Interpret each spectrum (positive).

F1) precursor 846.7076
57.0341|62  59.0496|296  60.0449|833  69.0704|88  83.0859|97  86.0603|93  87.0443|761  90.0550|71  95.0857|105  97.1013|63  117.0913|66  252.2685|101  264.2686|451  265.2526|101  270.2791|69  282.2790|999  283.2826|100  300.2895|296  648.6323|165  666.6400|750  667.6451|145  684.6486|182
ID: Ion C48H96NO10+, likely [M+H]+ of C48H95NO10; structure open. A better scan would help confirm this. Estimated probability 0.78. It comes off at 400 s.
Peaks:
  57.0341 C3H5O+
  59.0496 C3H7O+
  60.0449 C2H6NO+
  69.0704 C5H9+
  83.0859 C6H11+
  86.0603 C4H8NO+
  87.0443 C4H7O2+
  90.0550 C3H8NO2+
  95.0857 C7H11+
  97.1013 C7H13+
  117.0913 C6H13O2+
  252.2685 C17H34N+
  264.2686 C18H34N+
  265.2526 C18H33O+
  270.2791 C17H36NO+
  282.2790 C18H36NO+
  300.2895 C18H38NO2+
  648.6323 C42H82NO3+
  666.6400 C42H84NO4+
  684.6486 C42H86NO5+

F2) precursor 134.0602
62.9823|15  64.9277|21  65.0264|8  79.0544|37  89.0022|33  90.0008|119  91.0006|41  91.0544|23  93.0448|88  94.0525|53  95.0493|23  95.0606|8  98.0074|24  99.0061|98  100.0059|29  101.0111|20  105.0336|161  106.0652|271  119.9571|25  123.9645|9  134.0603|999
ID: Ion C8H8NO+, likely [M+H]+ of C8H7NO; structure open. Estimated probability 0.72. It comes off at 404 s.
Structure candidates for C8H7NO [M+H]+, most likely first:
  2-Oxindole, O=C1Cc2ccccc2N1, p=0.31
  Isoindolin-1-one, OC1=NCc2ccccc21, p=0.10
  3-hydroxyindole, Oc1c[nH]c2ccccc12, p=0.09
  not listed, p=0.50
Peaks:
  79.0544 C6H7+
  91.0544 C7H7+
  105.0336 C7H5O+
  106.0652 C7H8N+
  134.0603 precursor

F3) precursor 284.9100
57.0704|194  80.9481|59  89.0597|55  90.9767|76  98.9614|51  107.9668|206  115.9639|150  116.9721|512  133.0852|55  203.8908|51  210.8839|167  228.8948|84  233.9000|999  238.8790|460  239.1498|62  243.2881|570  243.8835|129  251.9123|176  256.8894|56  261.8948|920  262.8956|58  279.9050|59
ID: Likely inorganic or metal-containing ion. Estimated probability 0.80. It comes off at 404 s.

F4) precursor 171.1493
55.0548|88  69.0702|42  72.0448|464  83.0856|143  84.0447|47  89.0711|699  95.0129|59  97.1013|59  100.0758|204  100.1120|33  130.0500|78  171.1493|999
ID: Tentatively 3-Cyclohexyl-1,1-dimethylurea, CN(C)C(=O)NC1CCCCC1 or a related isomer (C9H18N2O, [M+H]+). Estimated probability 0.58. It comes off at 404 s.
Structure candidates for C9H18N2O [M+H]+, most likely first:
  3-Cyclohexyl-1,1-dimethylurea, CN(C)C(=O)NC1CCCCC1, p=0.45
  not listed, p=0.55
Peaks:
  55.0548 C4H7+
  69.0702 C5H9+
  72.0448 C3H6NO+
  83.0856 C6H11+
  84.0447 C4H6NO+
  89.0711 C3H9N2O+
  97.1013 C7H13+
  100.0758 C5H10NO+
  100.1120 C6H14N+
  171.1493 precursor

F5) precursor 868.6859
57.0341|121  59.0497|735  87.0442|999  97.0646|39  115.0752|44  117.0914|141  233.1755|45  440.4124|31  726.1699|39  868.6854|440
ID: Probably HexCer 42:0;O4, C48H95NO10, as [M+Na]+. This ion alone may not settle the call. Estimated probability 0.83. It comes off at 405 s.
Peaks:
  57.0341 C3H5O+
  59.0497 C3H7O+
  87.0442 C4H7O2+
  115.0752 C6H11O2+
  117.0914 C6H13O2+
  233.1755 C12H25O4+
  868.6854 precursor

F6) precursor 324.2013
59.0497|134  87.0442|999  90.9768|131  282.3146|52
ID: Ion C14H30NO7+, likely [M+NH4]+ of C14H26O7; structure open. Estimated probability 0.74. It comes off at 405 s.
Peaks:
  59.0497 C3H7O+
  87.0442 C4H7O2+

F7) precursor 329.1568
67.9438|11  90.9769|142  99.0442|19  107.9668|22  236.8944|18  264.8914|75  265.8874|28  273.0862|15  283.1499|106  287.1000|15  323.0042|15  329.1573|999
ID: Best ion formula, uncertain: C14H26NaO7+. This ion alone may not settle the call. It comes off at 406 s.

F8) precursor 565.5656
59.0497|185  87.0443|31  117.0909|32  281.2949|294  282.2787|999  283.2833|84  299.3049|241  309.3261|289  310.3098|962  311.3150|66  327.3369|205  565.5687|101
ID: [M+H]+ of C36H72N2O2; probably N-[2-(hexadecanoylamino)ethyl]octadecanamide, CCCCCCCCCCCCCCCCCC(=O)NCCNC(=O)CCCCCCCCCCCCCCC or a near isomer. Estimated probability 0.73. It comes off at 407 s.
Structure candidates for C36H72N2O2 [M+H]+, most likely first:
  N-[2-(hexadecanoylamino)ethyl]octadecanamide, CCCCCCCCCCCCCCCCCC(=O)NCCNC(=O)CCCCCCCCCCCCCCC, p=0.73
  not listed, p=0.27
Peaks:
  59.0497 C3H7O+
  281.2949 C18H37N2+
  282.2787 C18H36NO+
  299.3049 C18H39N2O+
  309.3261 C20H41N2+
  310.3098 C20H40NO+
  327.3369 C20H43N2O+
  565.5687 precursor

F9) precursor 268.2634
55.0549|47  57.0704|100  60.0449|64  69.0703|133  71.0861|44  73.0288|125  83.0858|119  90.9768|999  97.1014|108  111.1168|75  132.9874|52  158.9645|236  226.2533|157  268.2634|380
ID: Best ion formula, uncertain: C17H34NO+. A better scan would help confirm this. Some main peaks are unassigned, so the spectrum may be mixed. It comes off at 408 s.

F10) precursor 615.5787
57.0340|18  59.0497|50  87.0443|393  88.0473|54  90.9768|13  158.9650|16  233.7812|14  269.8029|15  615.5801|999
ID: [M+Na]+ of C38H76N2O2; probably CCCCCCCCCCCCCCCCCC(=O)NCCNC(=O)CCCCCCCCCCCCCCCCC or a near isomer. Class: Fatty Acyls. This ion alone may not settle the call. Estimated probability 0.71. It comes off at 408 s.
Peaks:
  57.0340 C3H5O+
  59.0497 C3H7O+
  87.0443 C4H7O2+
  615.5801 precursor

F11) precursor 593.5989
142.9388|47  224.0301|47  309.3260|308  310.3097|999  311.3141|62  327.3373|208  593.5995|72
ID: [M+H]+ of C38H76N2O2; probably CCCCCCCCCCCCCCCCCC(=O)NCCNC(=O)CCCCCCCCCCCCCCCCC or a near isomer. Class: Fatty Acyls. Estimated probability 0.75. It comes off at 409 s.
Structure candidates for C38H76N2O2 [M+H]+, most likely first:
  CCCCCCCCCCCCCCCCCC(=O)NCCNC(=O)CCCCCCCCCCCCCCCCC, p=0.75
  not listed, p=0.25
Peaks:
  309.3260 C20H41N2+
  310.3097 C20H40NO+
  327.3373 C20H43N2O+
  593.5995 precursor

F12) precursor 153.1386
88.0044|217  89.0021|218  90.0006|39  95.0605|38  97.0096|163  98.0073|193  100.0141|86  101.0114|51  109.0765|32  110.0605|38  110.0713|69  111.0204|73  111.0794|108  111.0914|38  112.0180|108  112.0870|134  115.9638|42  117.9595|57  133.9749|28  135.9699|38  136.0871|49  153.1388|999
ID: The ion is C9H17N2+. This ion alone may not settle the call. Some main peaks are unassigned, so the spectrum may be mixed. It comes off at 411 s.

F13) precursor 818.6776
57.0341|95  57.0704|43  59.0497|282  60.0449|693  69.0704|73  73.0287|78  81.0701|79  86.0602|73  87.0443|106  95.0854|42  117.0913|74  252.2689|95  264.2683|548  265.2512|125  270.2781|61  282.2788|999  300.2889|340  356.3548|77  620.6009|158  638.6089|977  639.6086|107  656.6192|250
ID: Fragments with one fitting formula: 117.0913 C6H13O2+, 87.0443 C4H7O2+, 86.0602 C4H8NO+, 81.0701 C6H9+, 73.0287 C3H5O2+, 69.0704 C5H9+, 60.0449 C2H6NO+, 59.0497 C3H7O+, 57.0341 C3H5O+. It comes off at 411 s.

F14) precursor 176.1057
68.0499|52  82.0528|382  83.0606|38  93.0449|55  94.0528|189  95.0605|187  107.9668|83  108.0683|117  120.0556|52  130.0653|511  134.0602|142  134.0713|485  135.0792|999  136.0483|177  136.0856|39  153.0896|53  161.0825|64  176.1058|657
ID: Fragments with one fitting formula: 134.0713 C7H8N3+, 130.0653 C9H8N+, 120.0556 C6H6N3+, 68.0499 C4H6N+. It comes off at 413 s.

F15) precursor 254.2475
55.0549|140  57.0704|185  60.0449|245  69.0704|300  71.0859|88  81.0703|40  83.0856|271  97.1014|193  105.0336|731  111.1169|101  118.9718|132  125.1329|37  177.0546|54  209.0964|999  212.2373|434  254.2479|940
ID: Ion C16H32NO+, likely [M+H]+ of C16H31NO; structure open. A better scan would help confirm this. Estimated probability 0.74. It comes off at 415 s.
Peaks:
  55.0549 C4H7+
  57.0704 C4H9+
  60.0449 C2H6NO+
  69.0704 C5H9+
  71.0859 C5H11+
  81.0703 C6H9+
  83.0856 C6H11+
  97.1014 C7H13+
  111.1169 C8H15+
  212.2373 C14H30N+
  254.2479 precursor

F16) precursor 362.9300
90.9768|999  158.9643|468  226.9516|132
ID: Reads as salt cluster ion (C2H9O10SNa6+). Estimated probability 0.97. It comes off at 416 s.

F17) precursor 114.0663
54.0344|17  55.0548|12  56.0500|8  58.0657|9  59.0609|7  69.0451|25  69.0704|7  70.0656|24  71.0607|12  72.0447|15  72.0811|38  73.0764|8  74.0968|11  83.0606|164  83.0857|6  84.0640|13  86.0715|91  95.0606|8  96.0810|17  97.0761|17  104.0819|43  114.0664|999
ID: Ion C4H8N3O+, likely [M+H]+ of C4H7N3O; structure open. It comes off at 417 s.

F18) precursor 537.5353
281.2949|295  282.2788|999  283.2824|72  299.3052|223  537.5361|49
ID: Tentatively N-[2-(hexadecanoylamino)ethyl]hexadecanamide, CCCCCCCCCCCCCCCC(=O)NCCNC(=O)CCCCCCCCCCCCCCC or a related isomer (C34H68N2O2, [M+H]+). Class: Fatty Acyls. Estimated probability 0.68. It comes off at 419 s.
Structure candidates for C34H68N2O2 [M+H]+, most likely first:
  N-[2-(hexadecanoylamino)ethyl]hexadecanamide, CCCCCCCCCCCCCCCC(=O)NCCNC(=O)CCCCCCCCCCCCCCC, p=0.68
  not listed, p=0.32
Peaks:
  281.2949 C18H37N2+
  282.2788 C18H36NO+
  299.3052 C18H39N2O+
  537.5361 precursor

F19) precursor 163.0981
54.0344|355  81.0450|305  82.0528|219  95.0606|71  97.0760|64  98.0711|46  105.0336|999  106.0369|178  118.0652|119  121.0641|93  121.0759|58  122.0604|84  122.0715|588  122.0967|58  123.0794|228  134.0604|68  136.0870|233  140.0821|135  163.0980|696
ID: The ion is C8H11N4+. Estimated probability 0.97. It comes off at 420 s.
Peaks:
  54.0344 C3H4N+
  81.0450 C4H5N2+
  95.0606 C5H7N2+
  97.0760 C5H9N2+
  98.0711 C4H8N3+
  121.0759 C7H9N2+
  122.0715 C6H8N3+
  123.0794 C6H9N3+•
  136.0870 C7H10N3+
  163.0980 precursor

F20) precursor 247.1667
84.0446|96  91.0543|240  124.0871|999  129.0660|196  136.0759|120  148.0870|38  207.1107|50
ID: Best ion formula, uncertain: C12H19N6+. The call may need more than this one scan. Estimated probability 0.81. It comes off at 423 s.
Peaks:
  91.0543 C7H7+
  124.0871 C6H10N3+

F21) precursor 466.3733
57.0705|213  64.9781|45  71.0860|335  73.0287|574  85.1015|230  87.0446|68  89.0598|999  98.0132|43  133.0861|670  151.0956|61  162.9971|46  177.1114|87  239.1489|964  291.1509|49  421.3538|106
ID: Ion C24H52NO7+, likely [M+NH4]+ of C24H48O7; structure open. A better scan would help confirm this. Estimated probability 0.79. It comes off at 423 s.
Structure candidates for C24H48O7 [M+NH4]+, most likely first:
  CCCCCCCCCCCCCC(=O)OCCOCCOCCOCCOCCO, p=0.05
  CCCCCCCCCCCCCOCCOCCOCCOCCOCCOC=O (in silico), p=0.05
  CCCCCCCCCCCCOCCOCCOCCOCCOCCOC(C)=O, p=0.03
  not listed, p=0.87
Peaks:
  57.0705 C4H9+
  71.0860 C5H11+
  73.0287 C3H5O2+
  85.1015 C6H13+
  87.0446 C4H7O2+
  239.1489 C10H23O6+
  421.3538 C23H49O6+

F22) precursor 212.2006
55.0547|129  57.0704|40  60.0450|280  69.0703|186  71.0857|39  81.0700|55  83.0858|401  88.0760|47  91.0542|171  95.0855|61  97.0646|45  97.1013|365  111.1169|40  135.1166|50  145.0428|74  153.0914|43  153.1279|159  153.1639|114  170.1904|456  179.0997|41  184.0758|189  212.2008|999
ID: Neutral losses: C2H2O to 170.1904, C3H9N to 153.1279. Tentative formulas, best first: C13H26NO+, score 0.80. Under C13H26NO+: assigned ions: 170.1904 C11H24N+, 153.1639 C11H21+, 153.1279 C10H17O+, 135.1166 C10H15+, 111.1169 C8H15+, 97.1013 C7H13+, 97.0646 C6H9O+, 95.0855 C7H11+, 91.0542 C7H7+, 88.0760 C4H10NO+, 83.0858 C6H11+, 81.0700 C6H9+, 71.0857 C5H11+, 69.0703 C5H9+, 60.0450 C2H6NO+, 57.0704 C4H9+, 55.0547 C4H7+. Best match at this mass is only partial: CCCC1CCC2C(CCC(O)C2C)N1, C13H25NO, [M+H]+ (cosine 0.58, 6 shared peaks). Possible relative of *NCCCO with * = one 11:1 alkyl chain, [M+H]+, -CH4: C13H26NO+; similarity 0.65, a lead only. It comes off at 424 s.

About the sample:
Organism: Homo sapiens
Mass spectrometer: Q Exactive
Sample: method: C18 positive ESI, Q Exactive; extract: methanol; material: urine; clinical group: healthy
Project: Amerindians UrbanizationGradient
MassIVE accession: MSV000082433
